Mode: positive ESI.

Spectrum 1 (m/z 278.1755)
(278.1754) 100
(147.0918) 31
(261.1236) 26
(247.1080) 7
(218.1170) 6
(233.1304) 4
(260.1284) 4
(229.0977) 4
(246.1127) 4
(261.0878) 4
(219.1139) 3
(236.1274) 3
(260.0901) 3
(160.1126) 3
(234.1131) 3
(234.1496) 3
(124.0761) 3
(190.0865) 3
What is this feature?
Ion formula probably C16H24NO3+. It comes off at 208 s.

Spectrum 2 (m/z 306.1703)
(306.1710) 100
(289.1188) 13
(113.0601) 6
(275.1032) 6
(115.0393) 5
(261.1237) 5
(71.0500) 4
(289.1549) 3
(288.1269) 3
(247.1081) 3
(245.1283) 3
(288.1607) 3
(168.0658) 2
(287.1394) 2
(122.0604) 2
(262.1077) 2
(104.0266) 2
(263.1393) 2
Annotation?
Ion formula C17H24NO4+; adduct and structure open. A better scan would help confirm this. Estimated probability 0.94. It comes off at 209 s.
Fragment ions: 306.1710 C17H24NO4+ (precursor) | 288.1607 C17H22NO3+ (H2O lost) | 262.1077 C14H16NO4+ (C3H8 lost) | 168.0658 C8H10NO3+ | 122.0604 C7H8NO+ | 115.0393 C5H7O3+ | 113.0601 C6H9O2+ | 104.0266 C7H4O+• | 71.0500 C4H7O+

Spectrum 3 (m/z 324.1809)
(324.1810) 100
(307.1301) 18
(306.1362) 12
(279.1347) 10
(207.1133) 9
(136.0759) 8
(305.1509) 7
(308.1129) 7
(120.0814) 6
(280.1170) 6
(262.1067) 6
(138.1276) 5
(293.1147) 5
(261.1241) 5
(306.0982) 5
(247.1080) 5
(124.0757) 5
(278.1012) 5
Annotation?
Ion formula probably C17H26NO5+. This ion alone may not settle the call. It comes off at 209 s.

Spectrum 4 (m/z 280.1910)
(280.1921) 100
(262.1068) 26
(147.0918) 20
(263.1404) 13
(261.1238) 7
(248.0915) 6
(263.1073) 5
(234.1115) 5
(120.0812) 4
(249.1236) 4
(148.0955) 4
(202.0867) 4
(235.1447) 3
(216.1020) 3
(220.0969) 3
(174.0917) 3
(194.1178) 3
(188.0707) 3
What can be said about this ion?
Ion formula probably C16H26NO3+. A better scan would help confirm this. It comes off at 209 s.

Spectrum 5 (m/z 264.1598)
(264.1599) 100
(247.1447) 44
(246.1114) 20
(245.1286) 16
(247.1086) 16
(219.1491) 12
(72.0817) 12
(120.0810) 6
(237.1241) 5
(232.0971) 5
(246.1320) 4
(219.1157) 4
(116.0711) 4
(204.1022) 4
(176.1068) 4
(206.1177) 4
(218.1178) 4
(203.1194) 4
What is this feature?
C15H22NO3+; most likely C15H21NO3 as [M+H]+. No structure assigned. It comes off at 210 s.

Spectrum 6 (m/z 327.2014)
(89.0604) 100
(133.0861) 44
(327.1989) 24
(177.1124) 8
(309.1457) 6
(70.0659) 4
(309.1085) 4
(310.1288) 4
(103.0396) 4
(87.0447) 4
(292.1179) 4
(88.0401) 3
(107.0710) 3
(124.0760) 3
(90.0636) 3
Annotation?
Likely heptaethylene glycol, OCCOCCOCCOCCOCCOCCOCCO or a close isomer (C14H30O8, [M+H]+). Likely class: Organooxygen compounds. Estimated probability 0.88. It comes off at 210 s.
Chance of each structure for C14H30O8 [M+H]+: heptaethylene glycol, OCCOCCOCCOCCOCCOCCOCCO 0.50 | none of these 0.50
Fragment ions: 327.1989 C14H31O8+ (precursor) | 177.1124 C8H17O4+ | 89.0604 C4H9O2+

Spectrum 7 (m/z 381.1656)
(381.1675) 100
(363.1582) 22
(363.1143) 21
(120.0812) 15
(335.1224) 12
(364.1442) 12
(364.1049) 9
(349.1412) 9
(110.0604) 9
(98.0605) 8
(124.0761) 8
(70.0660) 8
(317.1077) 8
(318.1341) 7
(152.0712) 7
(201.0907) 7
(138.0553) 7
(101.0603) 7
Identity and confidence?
C18H25N2O7+; most likely C18H24N2O7 as [M+H]+. No structure assigned. A better scan would help confirm this. Estimated probability 0.74. It comes off at 211 s.
Fragment ions: 381.1675 C18H25N2O7+ (precursor) | 363.1582 C18H23N2O6+ (H2O lost) | 349.1412 C17H21N2O6+ (CH4O lost) | 318.1341 C17H20NO5+ (CH5NO2 lost) | 201.0907 C13H13O2+ | 152.0712 C8H10NO2+ | 138.0553 C7H8NO2+ | 124.0761 C7H10NO+ | 120.0812 C8H10N+ | 110.0604 C6H8NO+ | 101.0603 C5H9O2+ | 98.0605 C5H8NO+ | 70.0660 C4H8N+

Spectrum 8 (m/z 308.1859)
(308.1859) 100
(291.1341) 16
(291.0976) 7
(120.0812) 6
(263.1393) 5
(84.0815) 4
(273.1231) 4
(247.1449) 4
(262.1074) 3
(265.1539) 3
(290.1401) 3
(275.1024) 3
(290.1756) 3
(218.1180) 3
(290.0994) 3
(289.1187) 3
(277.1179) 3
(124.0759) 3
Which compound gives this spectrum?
Ion formula C17H26NO4+; adduct and structure open. A better scan would help confirm this. It comes off at 211 s.

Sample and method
Source given for the study: environmental samples
Extract: PPL solid-phase extraction
Material: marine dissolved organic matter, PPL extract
Method: laboratory 12
Dataset: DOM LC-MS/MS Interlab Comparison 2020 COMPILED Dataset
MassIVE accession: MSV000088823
